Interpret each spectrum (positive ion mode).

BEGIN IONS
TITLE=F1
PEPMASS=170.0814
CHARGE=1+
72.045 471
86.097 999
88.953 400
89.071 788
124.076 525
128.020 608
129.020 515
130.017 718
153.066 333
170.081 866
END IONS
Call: Tentative composition C8H12NO3+. Elutes at 41 s.

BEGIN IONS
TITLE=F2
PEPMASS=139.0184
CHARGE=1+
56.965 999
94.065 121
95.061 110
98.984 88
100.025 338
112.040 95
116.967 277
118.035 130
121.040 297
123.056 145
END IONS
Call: Reads as inorganic or metal-containing ion. A better scan would help confirm this. Elutes at 43 s.

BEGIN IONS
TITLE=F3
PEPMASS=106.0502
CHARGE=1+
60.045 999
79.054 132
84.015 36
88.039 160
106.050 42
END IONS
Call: Likely SERINE, NC(CO)C(=O)O (C3H7NO3, [M+H]+). Class: Carboxylic acids and derivatives. Elutes at 44 s.
Chance of each structure for C3H7NO3 [M+H]+: SERINE, NC(CO)C(=O)O, p=0.85 | not listed, p=0.15
Annotated peaks: 106.050: C3H8NO3+ precursor | 88.039: C3H6NO2+ loss of H2O | 60.045: C2H6NO+ loss of CH2O2

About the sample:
Source: Mus musculus
Acquired on: Q-Exactive
This injection: material: feces
Study: assorted dataset
